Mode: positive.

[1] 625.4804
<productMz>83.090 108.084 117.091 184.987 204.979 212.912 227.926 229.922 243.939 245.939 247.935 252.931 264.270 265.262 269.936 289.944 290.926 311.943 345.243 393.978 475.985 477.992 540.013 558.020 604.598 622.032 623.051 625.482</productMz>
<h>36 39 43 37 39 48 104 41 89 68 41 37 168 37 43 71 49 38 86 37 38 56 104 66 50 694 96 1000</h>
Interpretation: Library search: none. No formula scored well. Low-mass fragments fit 117.091 C6H13O2+. RT = 10.0 min

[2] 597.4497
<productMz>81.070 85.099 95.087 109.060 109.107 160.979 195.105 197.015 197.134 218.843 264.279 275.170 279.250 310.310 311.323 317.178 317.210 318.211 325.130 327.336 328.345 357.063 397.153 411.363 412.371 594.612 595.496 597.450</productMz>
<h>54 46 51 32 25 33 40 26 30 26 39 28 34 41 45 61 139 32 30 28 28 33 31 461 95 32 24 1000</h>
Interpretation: Tentative composition C36H62NaO5+. This ion alone may not settle the call. RT = 9.1 min.
Assigned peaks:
- 597.450: C36H62NaO5+ precursor
- 411.363: C29H47O+
- 317.210: C18H30NaO3+
- 81.070: C6H9+

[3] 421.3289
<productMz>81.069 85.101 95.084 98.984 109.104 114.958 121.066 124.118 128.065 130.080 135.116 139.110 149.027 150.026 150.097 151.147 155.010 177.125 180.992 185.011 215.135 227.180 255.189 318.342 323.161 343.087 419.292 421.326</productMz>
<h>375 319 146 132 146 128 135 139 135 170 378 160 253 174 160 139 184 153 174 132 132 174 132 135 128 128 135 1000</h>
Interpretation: Tentative composition C24H46NaO4+. This ion alone may not settle the call. RT = 8.7 min

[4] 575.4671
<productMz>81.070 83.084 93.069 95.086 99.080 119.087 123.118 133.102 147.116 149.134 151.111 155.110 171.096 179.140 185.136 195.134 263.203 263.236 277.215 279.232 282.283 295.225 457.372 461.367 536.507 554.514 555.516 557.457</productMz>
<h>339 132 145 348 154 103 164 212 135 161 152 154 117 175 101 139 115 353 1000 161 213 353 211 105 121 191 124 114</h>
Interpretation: Tentative composition C36H63O5+. RT = 9.1 min

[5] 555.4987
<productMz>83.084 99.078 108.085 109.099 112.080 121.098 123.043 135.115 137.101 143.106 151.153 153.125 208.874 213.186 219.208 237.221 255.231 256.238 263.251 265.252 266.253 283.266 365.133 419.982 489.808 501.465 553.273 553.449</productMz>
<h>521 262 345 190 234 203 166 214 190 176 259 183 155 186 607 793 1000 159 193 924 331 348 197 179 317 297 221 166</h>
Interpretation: Tentative composition C34H67O5+. Much of the strong signal is not assigned to this ion. RT = 9.0 min

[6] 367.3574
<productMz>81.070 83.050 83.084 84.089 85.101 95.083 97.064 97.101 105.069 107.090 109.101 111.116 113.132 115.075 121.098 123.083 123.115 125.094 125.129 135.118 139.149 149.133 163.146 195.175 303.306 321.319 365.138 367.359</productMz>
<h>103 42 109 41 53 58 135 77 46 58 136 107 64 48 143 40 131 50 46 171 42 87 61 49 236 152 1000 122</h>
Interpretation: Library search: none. No formula scored well. Low-mass fragments fit 149.133 C11H17+, 109.101 C8H13+, 85.101 C6H13+, 81.070 C6H9+. RT = 9.7 min

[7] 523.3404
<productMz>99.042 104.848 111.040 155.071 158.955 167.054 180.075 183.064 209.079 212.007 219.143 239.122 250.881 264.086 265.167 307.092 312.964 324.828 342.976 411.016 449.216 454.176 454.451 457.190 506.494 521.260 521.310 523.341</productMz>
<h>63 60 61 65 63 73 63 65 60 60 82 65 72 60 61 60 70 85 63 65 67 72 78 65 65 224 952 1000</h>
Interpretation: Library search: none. No formula scored well. RT = 8.7 min

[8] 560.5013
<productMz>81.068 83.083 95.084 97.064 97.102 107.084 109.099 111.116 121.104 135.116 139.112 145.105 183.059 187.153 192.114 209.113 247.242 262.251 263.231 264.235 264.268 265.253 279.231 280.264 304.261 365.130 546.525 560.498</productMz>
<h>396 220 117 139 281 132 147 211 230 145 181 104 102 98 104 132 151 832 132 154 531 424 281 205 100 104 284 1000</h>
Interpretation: A weak lead: Cer 34:1;O2, C34H67NO3, [M+Na]+. This ion alone may not settle the call. RT = 10.0 min.
Assigned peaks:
- 560.498: C34H67NNaO3+ precursor
- 304.261: C18H35NNaO+
- 280.264: C18H34NO+
- 279.231: C18H31O2+
- 265.253: C18H33O+
- 264.268: C18H34N+
- 262.251: C16H33NNa+
- 247.242: C18H31+
- 139.112: C9H15O+
- 135.116: C10H15+
- 111.116: C8H15+
- 97.102: C7H13+
- 97.064: C6H9O+

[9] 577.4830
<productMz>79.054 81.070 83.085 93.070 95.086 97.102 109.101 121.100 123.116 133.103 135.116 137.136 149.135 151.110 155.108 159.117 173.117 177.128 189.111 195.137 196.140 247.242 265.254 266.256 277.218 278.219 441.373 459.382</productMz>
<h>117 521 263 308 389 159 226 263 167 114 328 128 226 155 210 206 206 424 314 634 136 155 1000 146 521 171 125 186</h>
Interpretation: Tentative composition C36H65O5+. RT = 9.4 min.
Assigned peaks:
- 459.382: C30H51O3+
- 247.242: C18H31+
- 195.137: C12H19O2+
- 189.111: C9H17O4+
- 177.128: C12H17O+
- 173.117: C9H17O3+
- 159.117: C12H15+
- 135.116: C10H15+
- 123.116: C9H15+
- 121.100: C9H13+
- 109.101: C8H13+
- 97.102: C7H13+
- 95.086: C7H11+
- 93.070: C7H9+
- 83.085: C6H11+
- 81.070: C6H9+
- 79.054: C6H7+

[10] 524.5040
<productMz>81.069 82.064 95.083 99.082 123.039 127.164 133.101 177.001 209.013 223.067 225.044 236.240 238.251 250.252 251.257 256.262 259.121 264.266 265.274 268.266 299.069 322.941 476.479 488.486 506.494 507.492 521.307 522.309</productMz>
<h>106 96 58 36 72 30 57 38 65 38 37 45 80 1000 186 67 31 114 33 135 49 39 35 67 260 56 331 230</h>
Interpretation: Likely formula C33H65NO3 ([M+H]+, ion C33H66NO3+). RT = 9.6 min.
Assigned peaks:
- 506.494: C33H64NO2+ loss of H2O
- 250.252: C17H32N+
- 133.101: C10H13+
- 82.064: C5H8N+
- 81.069: C6H9+

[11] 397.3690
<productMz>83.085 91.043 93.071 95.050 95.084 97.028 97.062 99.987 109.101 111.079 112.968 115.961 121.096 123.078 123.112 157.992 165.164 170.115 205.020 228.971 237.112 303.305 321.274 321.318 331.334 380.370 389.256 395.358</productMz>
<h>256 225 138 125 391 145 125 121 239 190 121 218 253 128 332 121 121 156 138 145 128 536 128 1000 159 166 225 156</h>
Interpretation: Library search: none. No formula scored well. Low-mass fragments fit 165.164 C12H21+, 109.101 C8H13+, 97.028 C5H5O2+. RT = 8.9 min

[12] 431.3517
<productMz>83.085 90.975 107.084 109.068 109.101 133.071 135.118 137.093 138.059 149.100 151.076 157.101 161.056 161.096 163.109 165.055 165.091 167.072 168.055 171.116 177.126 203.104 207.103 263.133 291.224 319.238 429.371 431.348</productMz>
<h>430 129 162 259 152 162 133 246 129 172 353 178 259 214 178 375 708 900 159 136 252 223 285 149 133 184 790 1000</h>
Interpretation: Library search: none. No formula scored well. Low-mass fragments fit 165.091 C10H13O2+, 161.096 C11H13O+, 157.101 C12H13+, 109.101 C8H13+. RT = 9.1 min

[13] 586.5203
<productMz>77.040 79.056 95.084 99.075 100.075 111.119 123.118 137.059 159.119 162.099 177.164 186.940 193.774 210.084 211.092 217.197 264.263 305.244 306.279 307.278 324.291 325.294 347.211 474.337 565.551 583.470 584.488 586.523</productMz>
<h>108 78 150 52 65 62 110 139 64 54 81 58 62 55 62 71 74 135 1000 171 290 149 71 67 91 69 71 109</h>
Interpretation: The ion is C38H68NO3+. A better scan would help confirm this. RT = 9.9 min

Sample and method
Organism: Homo sapiens
Acquired on: maXis
Recent antibiotic use: <1 week
Extract: ethanol extraction
Material: stool
Dataset: CMI - UVA Fecal Metabolomics 10.11.2018
Tags: CMI, GNPS, Fecal, Metabolomics
Accession: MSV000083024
